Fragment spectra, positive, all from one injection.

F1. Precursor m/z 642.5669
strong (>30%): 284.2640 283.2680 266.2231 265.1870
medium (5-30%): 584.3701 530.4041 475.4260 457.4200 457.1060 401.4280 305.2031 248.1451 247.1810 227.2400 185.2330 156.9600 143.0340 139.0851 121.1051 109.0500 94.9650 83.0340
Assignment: Best ion formula, uncertain: C38H76NO6+. Much of the strong signal is not assigned to this ion. tR 24.1 min.

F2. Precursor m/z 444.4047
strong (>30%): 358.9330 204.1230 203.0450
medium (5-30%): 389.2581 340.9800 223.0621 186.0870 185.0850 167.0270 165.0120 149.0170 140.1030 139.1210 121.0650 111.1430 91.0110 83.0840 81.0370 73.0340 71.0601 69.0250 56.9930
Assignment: Ion formula C26H54NO4+; adduct and structure open. This scan alone may not settle the call. Much of the strong signal is not assigned to this ion. tR 24.1 min.

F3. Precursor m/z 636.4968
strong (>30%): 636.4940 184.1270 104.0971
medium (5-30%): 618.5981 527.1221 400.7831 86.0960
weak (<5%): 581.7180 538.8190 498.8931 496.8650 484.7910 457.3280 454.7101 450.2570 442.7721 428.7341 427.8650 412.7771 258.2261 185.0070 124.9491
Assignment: Best ion formula, uncertain: C34H71NO7P+. This scan alone may not settle the call. Much of the strong signal is not assigned to this ion. tR 24.1 min.

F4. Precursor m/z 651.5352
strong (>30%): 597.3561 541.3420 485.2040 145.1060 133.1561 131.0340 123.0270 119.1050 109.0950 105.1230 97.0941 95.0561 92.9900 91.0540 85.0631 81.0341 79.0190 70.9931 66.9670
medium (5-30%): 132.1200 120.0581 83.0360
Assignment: Best ion formula, uncertain: C43H71O4+. Much of the strong signal is not assigned to this ion. tR 24.1 min.

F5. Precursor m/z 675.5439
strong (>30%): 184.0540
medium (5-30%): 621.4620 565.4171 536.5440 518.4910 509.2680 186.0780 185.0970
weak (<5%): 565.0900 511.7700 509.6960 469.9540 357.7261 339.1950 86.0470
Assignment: Ion formula C37H76N2O6P+; adduct and structure open. This scan alone may not settle the call. Much of the strong signal is not assigned to this ion. tR 24.1 min.

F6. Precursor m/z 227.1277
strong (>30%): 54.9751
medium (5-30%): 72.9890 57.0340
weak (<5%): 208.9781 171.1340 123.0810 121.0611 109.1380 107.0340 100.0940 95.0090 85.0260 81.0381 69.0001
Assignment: Ion formula C12H19O4+; adduct and structure open. This scan alone may not settle the call. Much of the strong signal is not assigned to this ion. tR 24.1 min.

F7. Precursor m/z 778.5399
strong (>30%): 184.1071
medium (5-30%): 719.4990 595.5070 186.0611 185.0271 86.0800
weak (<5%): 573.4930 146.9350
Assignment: Best ion formula, uncertain: C44H77NO8P+. This scan alone may not settle the call. Much of the strong signal is not assigned to this ion. tR 24.1 min.

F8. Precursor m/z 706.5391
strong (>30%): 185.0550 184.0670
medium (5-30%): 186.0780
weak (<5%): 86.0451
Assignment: Ion formula C38H77NO8P+; adduct and structure open. This scan alone may not settle the call. Much of the strong signal is not assigned to this ion. tR 24.1 min.

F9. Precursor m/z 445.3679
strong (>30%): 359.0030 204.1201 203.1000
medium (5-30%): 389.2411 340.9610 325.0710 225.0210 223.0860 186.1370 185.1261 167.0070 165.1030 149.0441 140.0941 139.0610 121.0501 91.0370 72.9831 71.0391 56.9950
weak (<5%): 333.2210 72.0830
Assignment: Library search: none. No confident formula. tR 24.1 min.

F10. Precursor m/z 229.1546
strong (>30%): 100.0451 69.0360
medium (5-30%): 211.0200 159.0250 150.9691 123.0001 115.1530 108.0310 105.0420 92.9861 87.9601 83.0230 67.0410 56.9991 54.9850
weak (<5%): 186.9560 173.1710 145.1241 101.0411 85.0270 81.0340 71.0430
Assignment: Best ion formula, uncertain: C11H21N2O3+. This scan alone may not settle the call. Much of the strong signal is not assigned to this ion. tR 24.1 min.

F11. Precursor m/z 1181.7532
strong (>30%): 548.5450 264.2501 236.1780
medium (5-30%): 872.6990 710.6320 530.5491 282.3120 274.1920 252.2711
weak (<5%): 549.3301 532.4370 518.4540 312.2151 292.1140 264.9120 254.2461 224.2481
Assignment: Best ion formula, uncertain: C59H109N2O21+. Much of the strong signal is not assigned to this ion. tR 24.1 min.

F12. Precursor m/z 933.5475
strong (>30%): 674.5630 [C46H74O3+•] 283.0131 [C13H9NaO4P+]
medium (5-30%): 652.5411 [C43H72O4+•] 284.0240 184.1270
weak (<5%): 751.7541 692.5720 653.4320 [C40H62O5P+] 652.9530 651.7170 615.4871 550.3650 548.9830 504.2731 487.5300 265.0850 242.0320 203.0660 97.1150 95.0340 83.0050 81.0221
Assignment: Likely the lipid PI 40:6 (C49H83O13P, [M+Na]+). Confidence 0.74. tR 24.1 min.

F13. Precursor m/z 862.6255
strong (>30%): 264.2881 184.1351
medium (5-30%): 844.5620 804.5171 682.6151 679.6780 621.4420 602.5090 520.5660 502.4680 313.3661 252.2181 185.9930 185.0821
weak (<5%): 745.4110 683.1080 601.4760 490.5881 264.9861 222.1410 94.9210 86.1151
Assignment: Best ion formula, uncertain: C46H88NO13+. This scan alone may not settle the call. Much of the strong signal is not assigned to this ion. tR 24.1 min.

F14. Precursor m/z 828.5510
strong (>30%): 769.5390 [C46H76NO6P+•] 645.5420
medium (5-30%): 623.5900 146.9380 86.0881
weak (<5%): 513.3210 184.0441
Assignment: Likely formula C46H80NO8P ([M+Na]+, ion C46H80NNaO8P+). Likely class: Glycerophospholipids. This scan alone may not settle the call. Confidence 0.89. tR 24.1 min.

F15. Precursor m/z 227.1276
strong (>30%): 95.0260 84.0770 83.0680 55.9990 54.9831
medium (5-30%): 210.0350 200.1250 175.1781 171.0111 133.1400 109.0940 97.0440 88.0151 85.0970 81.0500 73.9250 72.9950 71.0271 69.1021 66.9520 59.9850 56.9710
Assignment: Ion formula C12H19O4+; adduct and structure open. This scan alone may not settle the call. Much of the strong signal is not assigned to this ion. tR 24.1 min.

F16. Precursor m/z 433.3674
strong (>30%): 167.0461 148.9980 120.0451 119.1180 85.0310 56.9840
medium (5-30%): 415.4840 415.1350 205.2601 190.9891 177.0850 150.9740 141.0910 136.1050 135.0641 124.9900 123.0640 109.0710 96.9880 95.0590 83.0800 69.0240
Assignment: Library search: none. No confident formula. tR 24.1 min.

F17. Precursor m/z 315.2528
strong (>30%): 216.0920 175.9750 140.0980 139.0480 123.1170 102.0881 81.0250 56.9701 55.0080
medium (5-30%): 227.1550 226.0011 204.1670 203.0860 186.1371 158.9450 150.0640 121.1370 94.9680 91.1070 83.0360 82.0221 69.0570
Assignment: Best ion formula, uncertain: C18H35O4+. Much of the strong signal is not assigned to this ion. tR 24.1 min.

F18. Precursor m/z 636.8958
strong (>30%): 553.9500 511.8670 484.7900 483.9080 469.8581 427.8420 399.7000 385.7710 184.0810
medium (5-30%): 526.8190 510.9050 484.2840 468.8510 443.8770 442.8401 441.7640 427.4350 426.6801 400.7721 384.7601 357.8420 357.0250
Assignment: Reads as inorganic or metal-containing ion. Confidence 0.65. tR 24.1 min.

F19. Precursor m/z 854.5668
strong (>30%): 795.5980 671.5460
medium (5-30%): 649.6270 [C46H81O+] 146.9940 86.0950
weak (<5%): 513.2630 184.1041
Assignment: Likely formula C48H82NO8P ([M+Na]+, ion C48H82NNaO8P+). Likely class: Glycerophospholipids. This scan alone may not settle the call. Confidence 0.87. tR 24.1 min.

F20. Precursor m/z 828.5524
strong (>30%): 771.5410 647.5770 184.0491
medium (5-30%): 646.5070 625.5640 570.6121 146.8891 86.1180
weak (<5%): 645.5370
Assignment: Likely formula C46H80NO8P ([M+Na]+, ion C46H80NNaO8P+). Likely class: Glycerophospholipids. This scan alone may not settle the call. Confidence 0.92. tR 24.1 min.

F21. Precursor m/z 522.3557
strong (>30%): 184.0280 [C8H9O3P+•] 104.1121
medium (5-30%): 504.3530
weak (<5%): 339.3290 257.9330 86.1000
Assignment: Best ion formula, uncertain: C26H53NO7P+. This scan alone may not settle the call. Confidence 0.88. tR 24.1 min.

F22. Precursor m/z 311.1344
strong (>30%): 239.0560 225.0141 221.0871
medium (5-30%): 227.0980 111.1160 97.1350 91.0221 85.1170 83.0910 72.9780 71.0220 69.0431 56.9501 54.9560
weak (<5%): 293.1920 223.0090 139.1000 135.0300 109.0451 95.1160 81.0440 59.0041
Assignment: Reads as siloxane background ion. This scan alone may not settle the call. Confidence 0.93. tR 24.1 min.

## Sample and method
Organism: Homo sapiens
Mass spectrometer: Orbitrap Eclipse
Material: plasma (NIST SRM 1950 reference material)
Method: MS/MS in quadrupole linear ion trap
Data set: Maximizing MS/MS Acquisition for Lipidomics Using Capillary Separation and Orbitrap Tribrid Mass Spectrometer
